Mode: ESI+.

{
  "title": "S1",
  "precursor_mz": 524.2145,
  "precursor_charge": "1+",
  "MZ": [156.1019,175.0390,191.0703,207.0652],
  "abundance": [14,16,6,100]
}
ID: Low-mass fragments fit 156.1019 C8H14NO2+. Formula candidates: C25H34NO11+, score 0.31. It comes off at 307 s.

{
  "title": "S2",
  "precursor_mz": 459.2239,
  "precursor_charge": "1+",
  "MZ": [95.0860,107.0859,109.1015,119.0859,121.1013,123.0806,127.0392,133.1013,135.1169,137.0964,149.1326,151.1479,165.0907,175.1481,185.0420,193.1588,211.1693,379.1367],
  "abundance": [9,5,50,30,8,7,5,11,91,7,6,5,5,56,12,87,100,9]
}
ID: [M+H]+ of C22H34O10; a weak lead is CC1=CC(=O)CC(C)(C)C1CCC(C)OC1OC(COC(=O)CC(=O)O)C(O)C(O)C1O or something close to it. Likely class: Fatty Acyls. Estimated probability 0.70. It comes off at 308 s.
Annotated peaks: 211.1693 = C13H23O2+; 193.1588 = C13H21O+; 175.1481 = C13H19+; 165.0907 = C10H13O2+; 151.1479 = C11H19+; 149.1326 = C11H17+; 137.0964 = C9H13O+; 135.1169 = C10H15+; 133.1013 = C10H13+; 127.0392 = C6H7O3+; 123.0806 = C8H11O+; 121.1013 = C9H13+; 119.0859 = C9H11+; 109.1015 = C8H13+; 107.0859 = C8H11+; 95.0860 = C7H11+
Candidates for C22H34O10 [M+H]+, with the chance of each: CC1=CC(=O)CC(C)(C)C1CCC(C)OC1OC(COC(=O)CC(=O)O)C(O)C(O)C1O, p=70%; not listed, p=30%

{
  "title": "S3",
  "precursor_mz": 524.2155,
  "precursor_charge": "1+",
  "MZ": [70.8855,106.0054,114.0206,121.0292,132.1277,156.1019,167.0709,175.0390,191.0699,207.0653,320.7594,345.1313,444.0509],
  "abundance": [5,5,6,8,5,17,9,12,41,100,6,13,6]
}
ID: Low-mass fragments fit 167.0709 C9H11O3+, 156.1019 C8H14NO2+. It comes off at 309 s.

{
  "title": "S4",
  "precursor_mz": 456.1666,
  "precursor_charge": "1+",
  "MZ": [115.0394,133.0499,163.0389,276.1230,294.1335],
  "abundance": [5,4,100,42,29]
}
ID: Best ion formula, uncertain: C24H26NO8+. Estimated probability 0.73. It comes off at 309 s.
Annotated peaks: 294.1335 = C15H20NO5+; 276.1230 = C15H18NO4+; 163.0389 = C9H7O3+; 133.0499 = C5H9O4+; 115.0394 = C5H7O3+

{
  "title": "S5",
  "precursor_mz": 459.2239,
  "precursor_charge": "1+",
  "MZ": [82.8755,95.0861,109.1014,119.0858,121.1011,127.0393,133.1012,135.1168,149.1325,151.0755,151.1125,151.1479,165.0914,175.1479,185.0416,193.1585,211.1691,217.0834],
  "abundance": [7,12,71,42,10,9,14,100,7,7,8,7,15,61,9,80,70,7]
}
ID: [M+H]+ of C22H34O10; a weak lead is CC1=CC(=O)CC(C)(C)C1CCC(C)OC1OC(COC(=O)CC(=O)O)C(O)C(O)C1O or something close to it. Estimated probability 0.68. It comes off at 310 s.
Annotated peaks: 211.1691 = C13H23O2+; 193.1585 = C13H21O+; 175.1479 = C13H19+; 165.0914 = C10H13O2+; 151.1479 = C11H19+; 151.1125 = C10H15O+; 151.0755 = C9H11O2+; 149.1325 = C11H17+; 135.1168 = C10H15+; 133.1012 = C10H13+; 127.0393 = C6H7O3+; 121.1011 = C9H13+; 119.0858 = C9H11+; 109.1014 = C8H13+; 95.0861 = C7H11+
Candidates for C22H34O10 [M+H]+, with the chance of each: CC1=CC(=O)CC(C)(C)C1CCC(C)OC1OC(COC(=O)CC(=O)O)C(O)C(O)C1O, p=68%; not listed, p=32%

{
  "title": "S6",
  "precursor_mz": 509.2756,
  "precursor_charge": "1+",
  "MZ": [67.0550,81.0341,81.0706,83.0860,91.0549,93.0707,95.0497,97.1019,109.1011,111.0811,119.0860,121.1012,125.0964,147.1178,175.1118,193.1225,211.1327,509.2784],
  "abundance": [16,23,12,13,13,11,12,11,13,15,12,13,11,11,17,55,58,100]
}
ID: Low-mass fragments fit 125.0964 C8H13O+, 121.1012 C9H13+, 119.0860 C9H11+, 109.1011 C8H13+, 95.0497 C6H7O+, 83.0860 C6H11+. It comes off at 311 s.

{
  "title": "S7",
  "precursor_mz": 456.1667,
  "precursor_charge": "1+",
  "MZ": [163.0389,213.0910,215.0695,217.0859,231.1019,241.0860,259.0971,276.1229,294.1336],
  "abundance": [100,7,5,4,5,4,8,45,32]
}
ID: Best ion formula, uncertain: C24H26NO8+. Estimated probability 0.73. It comes off at 311 s.
Annotated peaks: 294.1336 = C15H20NO5+; 276.1229 = C15H18NO4+; 259.0971 = C15H15O4+; 241.0860 = C15H13O3+; 231.1019 = C14H15O3+; 217.0859 = C13H13O3+; 213.0910 = C14H13O2+; 163.0389 = C9H7O3+

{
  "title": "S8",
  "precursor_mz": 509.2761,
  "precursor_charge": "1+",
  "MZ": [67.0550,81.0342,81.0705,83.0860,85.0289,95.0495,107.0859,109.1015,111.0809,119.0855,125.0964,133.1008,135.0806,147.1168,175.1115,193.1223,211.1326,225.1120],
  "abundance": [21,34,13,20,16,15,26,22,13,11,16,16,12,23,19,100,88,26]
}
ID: Best ion formula, uncertain: C27H41O9+. Estimated probability 0.79. It comes off at 312 s.
Annotated peaks: 225.1120 = C12H17O4+; 211.1326 = C12H19O3+; 193.1223 = C12H17O2+; 175.1115 = C12H15O+; 147.1168 = C11H15+; 135.0806 = C9H11O+; 133.1008 = C10H13+; 125.0964 = C8H13O+; 119.0855 = C9H11+; 111.0809 = C7H11O+; 109.1015 = C8H13+; 107.0859 = C8H11+; 95.0495 = C6H7O+; 85.0289 = C4H5O2+; 83.0860 = C6H11+; 81.0705 = C6H9+; 81.0342 = C5H5O+; 67.0550 = C5H7+

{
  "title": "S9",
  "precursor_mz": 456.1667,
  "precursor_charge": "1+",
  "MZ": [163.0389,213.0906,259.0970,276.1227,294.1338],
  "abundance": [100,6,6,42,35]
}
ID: Best ion formula, uncertain: C24H26NO8+. Estimated probability 0.73. It comes off at 312 s.
Annotated peaks: 294.1338 = C15H20NO5+; 276.1227 = C15H18NO4+; 259.0970 = C15H15O4+; 213.0906 = C14H13O2+; 163.0389 = C9H7O3+

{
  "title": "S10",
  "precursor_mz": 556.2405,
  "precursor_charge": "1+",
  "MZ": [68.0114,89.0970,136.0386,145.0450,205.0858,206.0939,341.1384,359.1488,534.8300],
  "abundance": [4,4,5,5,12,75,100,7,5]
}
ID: No confident match or formula. It comes off at 314 s.

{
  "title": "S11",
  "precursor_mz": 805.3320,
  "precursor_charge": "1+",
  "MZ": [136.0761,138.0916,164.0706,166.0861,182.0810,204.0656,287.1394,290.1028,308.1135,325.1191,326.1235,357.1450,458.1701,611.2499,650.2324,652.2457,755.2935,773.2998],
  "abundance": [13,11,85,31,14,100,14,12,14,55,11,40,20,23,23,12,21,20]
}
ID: [M+H]+ of C41H48N4O13; a weak lead is Ep-PxB-5, C=CC1=C(C)C(=Cc2[nH]c(C3c4[nH]c(Cc5[nH]c(C=O)c(C)c5CCOC5OC(CO)C(O)C(O)C5O)c(C)c4C(=O)C3C(=O)OC)c(CCC(=O)O)c2C)NC1=O or something close to it. A better scan would help confirm this. Estimated probability 0.54. It comes off at 317 s.
Annotated peaks: 755.2935 = C40H43N4O11+ loss of CH6O2; 458.1701 = C26H24N3O5+; 357.1450 = C19H21N2O5+; 325.1191 = C18H17N2O4+; 308.1135 = C15H18NO6+; 290.1028 = C15H16NO5+; 287.1394 = C16H19N2O3+; 204.0656 = C11H10NO3+; 182.0810 = C9H12NO3+; 166.0861 = C9H12NO2+; 164.0706 = C9H10NO2+; 138.0916 = C8H12NO+; 136.0761 = C8H10NO+
Candidates for C41H48N4O13 [M+H]+, with the chance of each: Ep-PxB-5, C=CC1=C(C)C(=Cc2[nH]c(C3c4[nH]c(Cc5[nH]c(C=O)c(C)c5CCOC5OC(CO)C(O)C(O)C5O)c(C)c4C(=O)C3C(=O)OC)c(CCC(=O)O)c2C)NC1=O, p=43%; not listed, p=57%

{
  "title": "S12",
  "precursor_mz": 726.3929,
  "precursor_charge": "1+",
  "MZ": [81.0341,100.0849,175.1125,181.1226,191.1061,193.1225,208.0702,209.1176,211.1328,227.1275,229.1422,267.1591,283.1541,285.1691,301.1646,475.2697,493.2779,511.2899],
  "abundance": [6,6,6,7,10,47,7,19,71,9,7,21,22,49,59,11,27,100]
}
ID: Best ion formula, uncertain: C33H60NO16+. Estimated probability 0.80. It comes off at 317 s.
Annotated peaks: 301.1646 = C15H25O6+; 285.1691 = C15H25O5+; 283.1541 = C15H23O5+; 267.1591 = C15H23O4+; 227.1275 = C12H19O4+; 211.1328 = C12H19O3+; 209.1176 = C12H17O3+; 193.1225 = C12H17O2+; 191.1061 = C12H15O2+; 181.1226 = C11H17O2+; 175.1125 = C12H15O+; 81.0341 = C5H5O+

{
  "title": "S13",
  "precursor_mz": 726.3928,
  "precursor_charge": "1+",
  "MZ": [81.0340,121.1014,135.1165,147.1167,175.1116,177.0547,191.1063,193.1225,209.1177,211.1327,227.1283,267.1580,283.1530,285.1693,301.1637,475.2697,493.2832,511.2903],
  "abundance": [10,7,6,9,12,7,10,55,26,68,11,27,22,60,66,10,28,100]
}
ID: Best ion formula, uncertain: C33H60NO16+. It comes off at 318 s.

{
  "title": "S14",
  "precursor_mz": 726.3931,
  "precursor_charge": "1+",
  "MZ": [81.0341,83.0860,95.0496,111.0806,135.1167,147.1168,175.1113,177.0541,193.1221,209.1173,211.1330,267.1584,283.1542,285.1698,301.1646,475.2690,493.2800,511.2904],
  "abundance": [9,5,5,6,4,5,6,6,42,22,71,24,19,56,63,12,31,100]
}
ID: Best ion formula, uncertain: C33H60NO16+. Estimated probability 0.80. It comes off at 319 s.
Annotated peaks: 301.1646 = C15H25O6+; 285.1698 = C15H25O5+; 283.1542 = C15H23O5+; 211.1330 = C12H19O3+; 209.1173 = C12H17O3+; 193.1221 = C12H17O2+; 177.0541 = C10H9O3+; 175.1113 = C12H15O+; 147.1168 = C11H15+; 135.1167 = C10H15+; 111.0806 = C7H11O+; 95.0496 = C6H7O+; 83.0860 = C6H11+; 81.0341 = C5H5O+

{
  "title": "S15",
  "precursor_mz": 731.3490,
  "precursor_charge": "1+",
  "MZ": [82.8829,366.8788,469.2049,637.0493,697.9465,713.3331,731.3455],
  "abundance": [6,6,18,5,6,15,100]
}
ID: Best ion formula, uncertain: C33H56NaO16+. Another ion of the same compound would help confirm this. It comes off at 320 s.

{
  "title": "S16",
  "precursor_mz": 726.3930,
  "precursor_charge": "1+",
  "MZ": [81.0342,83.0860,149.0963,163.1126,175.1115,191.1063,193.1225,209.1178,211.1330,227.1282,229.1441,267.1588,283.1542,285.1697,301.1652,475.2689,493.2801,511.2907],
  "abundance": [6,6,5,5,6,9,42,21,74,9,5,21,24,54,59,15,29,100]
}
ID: Best ion formula, uncertain: C33H60NO16+. Estimated probability 0.80. It comes off at 320 s.
Annotated peaks: 301.1652 = C15H25O6+; 285.1697 = C15H25O5+; 283.1542 = C15H23O5+; 267.1588 = C15H23O4+; 229.1441 = C12H21O4+; 227.1282 = C12H19O4+; 211.1330 = C12H19O3+; 209.1178 = C12H17O3+; 193.1225 = C12H17O2+; 191.1063 = C12H15O2+; 175.1115 = C12H15O+; 163.1126 = C11H15O+; 149.0963 = C10H13O+; 83.0860 = C6H11+; 81.0342 = C5H5O+

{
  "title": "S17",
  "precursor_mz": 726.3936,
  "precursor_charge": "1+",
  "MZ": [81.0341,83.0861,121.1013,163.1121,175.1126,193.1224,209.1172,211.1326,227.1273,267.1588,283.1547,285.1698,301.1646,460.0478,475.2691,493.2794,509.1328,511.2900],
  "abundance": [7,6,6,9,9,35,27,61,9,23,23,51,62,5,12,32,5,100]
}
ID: Best ion formula, uncertain: C33H60NO16+. Estimated probability 0.80. It comes off at 322 s.
Annotated peaks: 301.1646 = C15H25O6+; 285.1698 = C15H25O5+; 283.1547 = C15H23O5+; 267.1588 = C15H23O4+; 227.1273 = C12H19O4+; 211.1326 = C12H19O3+; 209.1172 = C12H17O3+; 193.1224 = C12H17O2+; 175.1126 = C12H15O+; 163.1121 = C11H15O+; 121.1013 = C9H13+; 83.0861 = C6H11+; 81.0341 = C5H5O+

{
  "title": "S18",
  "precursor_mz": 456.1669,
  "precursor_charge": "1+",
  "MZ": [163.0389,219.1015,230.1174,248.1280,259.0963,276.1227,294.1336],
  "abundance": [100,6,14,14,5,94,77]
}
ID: Best ion formula, uncertain: C24H26NO8+. Estimated probability 0.73. It comes off at 322 s.
Annotated peaks: 294.1336 = C15H20NO5+; 276.1227 = C15H18NO4+; 259.0963 = C15H15O4+; 248.1280 = C14H18NO3+; 230.1174 = C14H16NO2+; 219.1015 = C13H15O3+; 163.0389 = C9H7O3+

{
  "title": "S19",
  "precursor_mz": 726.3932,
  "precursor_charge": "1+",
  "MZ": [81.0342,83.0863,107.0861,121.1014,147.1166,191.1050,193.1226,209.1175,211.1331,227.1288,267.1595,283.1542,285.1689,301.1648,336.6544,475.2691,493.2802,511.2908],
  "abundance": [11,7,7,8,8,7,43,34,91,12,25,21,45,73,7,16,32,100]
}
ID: Best ion formula, uncertain: C33H60NO16+. Estimated probability 0.80. It comes off at 322 s.
Annotated peaks: 301.1648 = C15H25O6+; 283.1542 = C15H23O5+; 267.1595 = C15H23O4+; 227.1288 = C12H19O4+; 211.1331 = C12H19O3+; 209.1175 = C12H17O3+; 193.1226 = C12H17O2+; 147.1166 = C11H15+; 121.1014 = C9H13+; 107.0861 = C8H11+; 83.0863 = C6H11+; 81.0342 = C5H5O+

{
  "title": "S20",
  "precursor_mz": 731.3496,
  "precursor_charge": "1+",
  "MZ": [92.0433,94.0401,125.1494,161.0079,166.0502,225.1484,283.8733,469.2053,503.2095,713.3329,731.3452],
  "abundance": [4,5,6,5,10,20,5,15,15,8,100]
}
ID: Best ion formula, uncertain: C33H56NaO16+. Another ion of the same compound would help confirm this. Estimated probability 0.69. It comes off at 322 s.
Annotated peaks: 731.3452 = precursor; 503.2095 = C21H36NaO12+; 469.2053 = C21H34NaO10+; 225.1484 = C13H21O3+; 161.0079 = C5H5O6+

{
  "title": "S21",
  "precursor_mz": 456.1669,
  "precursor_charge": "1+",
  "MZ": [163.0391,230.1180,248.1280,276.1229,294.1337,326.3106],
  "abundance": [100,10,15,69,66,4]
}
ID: Best ion formula, uncertain: C24H26NO8+. Estimated probability 0.73. It comes off at 323 s.
Annotated peaks: 294.1337 = C15H20NO5+; 276.1229 = C15H18NO4+; 248.1280 = C14H18NO3+; 230.1180 = C14H16NO2+; 163.0391 = C9H7O3+

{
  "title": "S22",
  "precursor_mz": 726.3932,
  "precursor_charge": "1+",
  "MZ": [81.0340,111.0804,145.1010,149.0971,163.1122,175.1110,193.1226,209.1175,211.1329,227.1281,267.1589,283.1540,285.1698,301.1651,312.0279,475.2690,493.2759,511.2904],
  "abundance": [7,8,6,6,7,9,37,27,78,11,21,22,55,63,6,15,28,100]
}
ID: Best ion formula, uncertain: C33H60NO16+. Estimated probability 0.80. It comes off at 323 s.
Annotated peaks: 301.1651 = C15H25O6+; 285.1698 = C15H25O5+; 283.1540 = C15H23O5+; 267.1589 = C15H23O4+; 227.1281 = C12H19O4+; 211.1329 = C12H19O3+; 209.1175 = C12H17O3+; 193.1226 = C12H17O2+; 175.1110 = C12H15O+; 163.1122 = C11H15O+; 149.0971 = C10H13O+; 145.1010 = C11H13+; 111.0804 = C7H11O+; 81.0340 = C5H5O+

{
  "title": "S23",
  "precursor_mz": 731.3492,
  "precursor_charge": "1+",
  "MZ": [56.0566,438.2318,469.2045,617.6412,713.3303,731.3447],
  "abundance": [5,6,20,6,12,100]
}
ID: Best ion formula, uncertain: C33H56NaO16+. Another ion of the same compound would help confirm this. It comes off at 323 s.

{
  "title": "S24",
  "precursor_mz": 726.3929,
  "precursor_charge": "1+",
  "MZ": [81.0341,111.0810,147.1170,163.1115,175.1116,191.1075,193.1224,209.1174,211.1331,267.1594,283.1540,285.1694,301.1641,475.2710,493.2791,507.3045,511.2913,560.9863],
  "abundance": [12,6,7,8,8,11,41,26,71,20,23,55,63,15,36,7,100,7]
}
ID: Best ion formula, uncertain: C33H60NO16+. Estimated probability 0.80. It comes off at 324 s.
Annotated peaks: 301.1641 = C15H25O6+; 285.1694 = C15H25O5+; 283.1540 = C15H23O5+; 267.1594 = C15H23O4+; 211.1331 = C12H19O3+; 209.1174 = C12H17O3+; 193.1224 = C12H17O2+; 191.1075 = C12H15O2+; 175.1116 = C12H15O+; 163.1115 = C11H15O+; 147.1170 = C11H15+; 111.0810 = C7H11O+; 81.0341 = C5H5O+

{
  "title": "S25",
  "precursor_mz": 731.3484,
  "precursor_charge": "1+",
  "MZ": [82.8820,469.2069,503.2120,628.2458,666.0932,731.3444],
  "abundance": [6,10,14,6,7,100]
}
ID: Best ion formula, uncertain: C33H56NaO16+. Another ion of the same compound would help confirm this. Estimated probability 0.78. It comes off at 324 s.
Annotated peaks: 731.3444 = precursor; 469.2069 = C23H33O10+

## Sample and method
Organism: Theobroma cacao
Instrument: Orbitrap Fusion
Sample: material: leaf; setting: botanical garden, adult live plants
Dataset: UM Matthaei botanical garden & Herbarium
